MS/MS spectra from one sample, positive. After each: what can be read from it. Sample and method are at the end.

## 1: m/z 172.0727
  [172.0724]=48.4 = C6H10N3O3+ precursor
  [131.0661]=12.3
  [130.0618]=100.0 = C4H8N3O2+ loss of C2H2O
  [126.8296]=3.4
  [113.0348]=2.9
  [112.0510]=3.8
Ion C6H10N3O3+, likely [M+H]+ of C6H9N3O3; structure open. It comes off at 9.6 min.

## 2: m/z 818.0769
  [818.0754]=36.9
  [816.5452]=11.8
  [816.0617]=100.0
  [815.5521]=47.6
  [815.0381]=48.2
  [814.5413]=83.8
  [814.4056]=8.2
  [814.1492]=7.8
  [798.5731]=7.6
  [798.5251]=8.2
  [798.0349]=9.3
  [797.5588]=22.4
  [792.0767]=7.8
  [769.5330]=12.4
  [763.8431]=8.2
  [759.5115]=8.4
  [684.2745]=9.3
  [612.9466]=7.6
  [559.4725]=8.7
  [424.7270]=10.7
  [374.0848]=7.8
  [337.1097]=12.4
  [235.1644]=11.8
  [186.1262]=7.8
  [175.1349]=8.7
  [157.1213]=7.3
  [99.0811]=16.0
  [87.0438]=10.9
Low-mass fragments fit 99.0811 C6H11O+, 87.0438 C4H7O2+. No formula scored well. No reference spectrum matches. It comes off at 9.6 min.

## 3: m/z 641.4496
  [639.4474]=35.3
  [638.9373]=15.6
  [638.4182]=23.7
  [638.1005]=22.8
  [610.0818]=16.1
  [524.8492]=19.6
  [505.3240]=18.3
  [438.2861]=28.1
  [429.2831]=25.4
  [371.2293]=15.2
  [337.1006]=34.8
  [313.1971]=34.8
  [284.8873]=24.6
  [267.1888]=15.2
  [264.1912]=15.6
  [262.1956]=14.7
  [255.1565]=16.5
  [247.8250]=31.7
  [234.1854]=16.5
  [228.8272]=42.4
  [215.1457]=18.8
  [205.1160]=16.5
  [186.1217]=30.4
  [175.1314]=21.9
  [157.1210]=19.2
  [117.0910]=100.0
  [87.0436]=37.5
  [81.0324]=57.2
Low-mass fragments fit 117.0910 C6H13O2+, 87.0436 C4H7O2+. No formula scored well. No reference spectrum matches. It comes off at 9.8 min.

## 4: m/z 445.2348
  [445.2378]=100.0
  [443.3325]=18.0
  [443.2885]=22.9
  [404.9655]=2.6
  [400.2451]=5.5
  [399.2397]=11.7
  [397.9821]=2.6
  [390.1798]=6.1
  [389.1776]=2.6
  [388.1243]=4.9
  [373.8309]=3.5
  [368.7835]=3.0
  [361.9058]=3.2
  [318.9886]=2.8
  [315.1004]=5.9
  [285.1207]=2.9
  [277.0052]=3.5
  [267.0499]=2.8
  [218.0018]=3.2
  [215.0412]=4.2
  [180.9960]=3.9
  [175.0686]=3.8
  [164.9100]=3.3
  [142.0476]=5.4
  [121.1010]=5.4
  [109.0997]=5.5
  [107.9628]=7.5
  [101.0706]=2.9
Low-mass fragments fit 121.1010 C9H13+, 101.0706 C4H9N2O+. No formula scored well. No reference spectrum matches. It comes off at 9.9 min.

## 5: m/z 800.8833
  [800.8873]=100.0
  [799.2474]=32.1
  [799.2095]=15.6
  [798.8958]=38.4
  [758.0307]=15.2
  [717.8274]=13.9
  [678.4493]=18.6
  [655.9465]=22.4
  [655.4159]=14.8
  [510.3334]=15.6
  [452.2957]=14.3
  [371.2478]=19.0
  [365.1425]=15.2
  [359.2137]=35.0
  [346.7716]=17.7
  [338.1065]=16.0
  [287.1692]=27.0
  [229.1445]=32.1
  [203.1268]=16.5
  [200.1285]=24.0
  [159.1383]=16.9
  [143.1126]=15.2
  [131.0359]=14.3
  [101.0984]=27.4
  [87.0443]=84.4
Low-mass fragments fit 159.1383 C9H19O2+, 87.0443 C4H7O2+. No formula scored well. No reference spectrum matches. It comes off at 10.1 min.

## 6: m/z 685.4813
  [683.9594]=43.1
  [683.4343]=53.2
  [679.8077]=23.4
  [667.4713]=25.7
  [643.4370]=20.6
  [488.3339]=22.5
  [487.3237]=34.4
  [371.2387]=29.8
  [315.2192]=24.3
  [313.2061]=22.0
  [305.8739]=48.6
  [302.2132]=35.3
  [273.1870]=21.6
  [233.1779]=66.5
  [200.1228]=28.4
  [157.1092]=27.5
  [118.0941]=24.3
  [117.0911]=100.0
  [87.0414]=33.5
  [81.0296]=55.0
Precursor loses H2O to 667.4713. Low-mass fragments fit 117.0911 C6H13O2+. No formula scored well. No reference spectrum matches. It comes off at 10.1 min.

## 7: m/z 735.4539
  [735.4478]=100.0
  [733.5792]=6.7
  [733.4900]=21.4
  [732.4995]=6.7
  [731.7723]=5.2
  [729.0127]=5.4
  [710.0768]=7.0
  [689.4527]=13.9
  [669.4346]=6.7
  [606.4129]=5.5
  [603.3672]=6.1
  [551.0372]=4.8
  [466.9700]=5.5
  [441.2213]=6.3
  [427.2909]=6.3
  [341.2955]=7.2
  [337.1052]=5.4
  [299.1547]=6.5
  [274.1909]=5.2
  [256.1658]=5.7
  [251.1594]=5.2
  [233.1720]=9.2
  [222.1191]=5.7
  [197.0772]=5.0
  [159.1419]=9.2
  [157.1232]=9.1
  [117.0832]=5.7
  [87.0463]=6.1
Precursor loses C5H7NO3 to 606.4129. No formula scored well. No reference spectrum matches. It comes off at 10.2 min.

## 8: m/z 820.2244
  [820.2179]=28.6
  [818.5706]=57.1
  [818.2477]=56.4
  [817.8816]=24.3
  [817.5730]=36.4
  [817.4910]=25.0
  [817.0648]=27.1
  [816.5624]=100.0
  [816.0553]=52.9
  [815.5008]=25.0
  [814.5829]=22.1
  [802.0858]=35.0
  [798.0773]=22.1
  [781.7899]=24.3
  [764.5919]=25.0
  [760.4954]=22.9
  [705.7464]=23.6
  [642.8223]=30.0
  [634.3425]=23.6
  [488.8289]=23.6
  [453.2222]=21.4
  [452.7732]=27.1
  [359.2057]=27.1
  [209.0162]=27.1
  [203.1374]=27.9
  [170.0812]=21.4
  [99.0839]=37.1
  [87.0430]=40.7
Low-mass fragments fit 170.0812 C8H12NO3+, 87.0430 C4H7O2+. No formula scored well. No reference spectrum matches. It comes off at 10.5 min.

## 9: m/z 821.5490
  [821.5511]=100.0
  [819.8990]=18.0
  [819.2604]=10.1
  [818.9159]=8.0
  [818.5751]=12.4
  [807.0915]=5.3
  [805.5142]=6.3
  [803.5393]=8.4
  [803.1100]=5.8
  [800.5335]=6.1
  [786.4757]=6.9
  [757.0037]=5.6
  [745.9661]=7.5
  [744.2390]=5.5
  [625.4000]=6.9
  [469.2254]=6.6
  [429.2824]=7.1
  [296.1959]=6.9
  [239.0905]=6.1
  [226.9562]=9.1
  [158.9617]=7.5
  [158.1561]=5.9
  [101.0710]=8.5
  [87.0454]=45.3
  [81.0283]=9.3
Precursor loses H2O to 803.5393. Low-mass fragments fit 101.0710 C4H9N2O+. No formula scored well. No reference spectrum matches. It comes off at 10.6 min.

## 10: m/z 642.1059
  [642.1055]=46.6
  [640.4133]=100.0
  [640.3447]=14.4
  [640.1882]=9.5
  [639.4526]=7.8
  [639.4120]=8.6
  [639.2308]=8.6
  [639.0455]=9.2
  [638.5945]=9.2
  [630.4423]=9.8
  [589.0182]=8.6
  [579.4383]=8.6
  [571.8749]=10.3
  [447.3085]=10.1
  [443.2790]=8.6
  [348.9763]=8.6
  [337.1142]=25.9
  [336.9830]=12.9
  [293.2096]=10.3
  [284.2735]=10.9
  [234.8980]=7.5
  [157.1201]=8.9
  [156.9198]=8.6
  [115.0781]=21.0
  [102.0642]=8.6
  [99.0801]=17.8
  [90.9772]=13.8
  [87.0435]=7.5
Low-mass fragments fit 87.0435 C4H7O2+. No formula scored well. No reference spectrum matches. It comes off at 10.6 min.

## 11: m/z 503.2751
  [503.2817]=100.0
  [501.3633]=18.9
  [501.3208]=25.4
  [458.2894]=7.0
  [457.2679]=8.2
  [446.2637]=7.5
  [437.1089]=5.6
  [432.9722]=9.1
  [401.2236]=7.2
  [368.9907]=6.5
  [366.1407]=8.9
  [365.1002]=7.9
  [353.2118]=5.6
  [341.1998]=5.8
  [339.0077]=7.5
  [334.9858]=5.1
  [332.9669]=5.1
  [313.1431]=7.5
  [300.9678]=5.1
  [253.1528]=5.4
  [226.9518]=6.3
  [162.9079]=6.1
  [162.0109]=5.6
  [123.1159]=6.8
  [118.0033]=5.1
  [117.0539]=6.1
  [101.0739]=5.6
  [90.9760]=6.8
Precursor loses CH2O2 to 457.2679. Low-mass fragments fit 123.1159 C9H15+, 117.0539 C5H9O3+. No formula scored well. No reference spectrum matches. It comes off at 10.6 min.

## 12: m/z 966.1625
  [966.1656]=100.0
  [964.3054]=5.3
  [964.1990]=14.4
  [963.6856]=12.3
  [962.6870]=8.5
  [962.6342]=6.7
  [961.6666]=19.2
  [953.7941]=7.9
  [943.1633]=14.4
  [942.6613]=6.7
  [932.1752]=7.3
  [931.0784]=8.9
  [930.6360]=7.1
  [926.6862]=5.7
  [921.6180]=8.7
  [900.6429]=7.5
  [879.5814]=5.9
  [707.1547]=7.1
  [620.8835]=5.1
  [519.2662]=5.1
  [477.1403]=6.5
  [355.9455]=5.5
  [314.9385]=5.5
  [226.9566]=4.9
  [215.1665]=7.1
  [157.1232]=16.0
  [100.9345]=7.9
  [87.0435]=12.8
Precursor loses H2S to 932.1752. Low-mass fragments fit 87.0435 C4H7O2+. No formula scored well. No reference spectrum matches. It comes off at 10.6 min.

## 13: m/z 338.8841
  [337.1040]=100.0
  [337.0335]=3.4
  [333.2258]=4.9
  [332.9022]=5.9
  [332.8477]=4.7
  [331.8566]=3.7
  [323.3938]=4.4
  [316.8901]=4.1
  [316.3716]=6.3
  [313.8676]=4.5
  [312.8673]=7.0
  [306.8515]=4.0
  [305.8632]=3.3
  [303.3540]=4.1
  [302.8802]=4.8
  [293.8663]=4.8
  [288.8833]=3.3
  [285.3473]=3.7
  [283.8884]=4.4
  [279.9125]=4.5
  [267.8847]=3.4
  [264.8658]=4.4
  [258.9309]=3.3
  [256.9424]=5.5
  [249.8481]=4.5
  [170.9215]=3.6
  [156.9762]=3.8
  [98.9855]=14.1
Likely inorganic or metal-containing ion. It comes off at 11.3 min.

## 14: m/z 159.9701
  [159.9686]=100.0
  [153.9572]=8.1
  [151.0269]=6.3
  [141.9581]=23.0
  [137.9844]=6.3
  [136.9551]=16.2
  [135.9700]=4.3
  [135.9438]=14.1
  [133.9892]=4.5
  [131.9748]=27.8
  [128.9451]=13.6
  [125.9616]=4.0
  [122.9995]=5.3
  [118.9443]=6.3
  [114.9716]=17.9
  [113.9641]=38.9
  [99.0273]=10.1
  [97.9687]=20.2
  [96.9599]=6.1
Likely inorganic or metal-containing ion. It comes off at 11.7 min.

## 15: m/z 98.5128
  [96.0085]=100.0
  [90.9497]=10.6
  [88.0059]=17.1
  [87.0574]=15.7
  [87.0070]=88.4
No formula scored well. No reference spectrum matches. It comes off at 11.8 min.

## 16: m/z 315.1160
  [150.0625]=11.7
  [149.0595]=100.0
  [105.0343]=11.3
Ranked ion formulas (unconfirmed): C11H20N2NaO7+ (83% of fragment height). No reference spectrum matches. It comes off at 12.6 min.

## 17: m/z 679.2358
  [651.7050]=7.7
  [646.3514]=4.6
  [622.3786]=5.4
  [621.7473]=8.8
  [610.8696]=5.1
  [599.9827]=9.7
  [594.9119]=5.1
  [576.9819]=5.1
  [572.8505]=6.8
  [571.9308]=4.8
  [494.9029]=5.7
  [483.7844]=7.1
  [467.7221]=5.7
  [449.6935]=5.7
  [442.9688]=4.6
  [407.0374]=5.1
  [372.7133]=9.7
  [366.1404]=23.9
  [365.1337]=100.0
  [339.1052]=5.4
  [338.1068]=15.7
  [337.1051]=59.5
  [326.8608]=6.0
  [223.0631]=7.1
Ranked ion formulas (unconfirmed): C36H39O13+ (46% of fragment height). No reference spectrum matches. It comes off at 12.8 min.

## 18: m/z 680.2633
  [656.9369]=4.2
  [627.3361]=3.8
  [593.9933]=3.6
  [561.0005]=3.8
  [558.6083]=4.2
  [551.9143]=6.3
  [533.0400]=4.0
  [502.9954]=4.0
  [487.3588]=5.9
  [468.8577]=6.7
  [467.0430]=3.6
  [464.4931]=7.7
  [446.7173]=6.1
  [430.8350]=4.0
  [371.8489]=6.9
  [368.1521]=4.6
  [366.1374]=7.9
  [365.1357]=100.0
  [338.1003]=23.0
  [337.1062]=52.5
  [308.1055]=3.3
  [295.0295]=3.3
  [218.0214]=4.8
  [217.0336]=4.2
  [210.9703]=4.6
Ranked ion formulas (unconfirmed): C35H42N3O9S+ (55% of fragment height). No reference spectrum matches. It comes off at 12.8 min.

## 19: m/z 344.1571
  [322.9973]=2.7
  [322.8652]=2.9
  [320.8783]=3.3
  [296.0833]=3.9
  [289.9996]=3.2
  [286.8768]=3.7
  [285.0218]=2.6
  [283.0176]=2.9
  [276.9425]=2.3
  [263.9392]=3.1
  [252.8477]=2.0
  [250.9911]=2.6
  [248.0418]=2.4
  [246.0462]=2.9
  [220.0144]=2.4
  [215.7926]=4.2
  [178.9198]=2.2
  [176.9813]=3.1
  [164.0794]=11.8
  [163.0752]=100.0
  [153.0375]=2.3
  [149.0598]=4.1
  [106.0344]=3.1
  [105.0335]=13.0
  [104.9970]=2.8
Tentatively Di(propylene glycol) dibenzoate, CC(COCC(C)OC(=O)c1ccccc1)OC(=O)c1ccccc1 (C20H22O5, [M+H]+). Likely class: Benzene and substituted derivatives. The selected precursor is its M+1 isotope peak. It comes off at 13.0 min.

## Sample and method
Sample origin: Homo sapiens
MS platform: maXis
Material: feces
Study: Danone fermentation study
Repository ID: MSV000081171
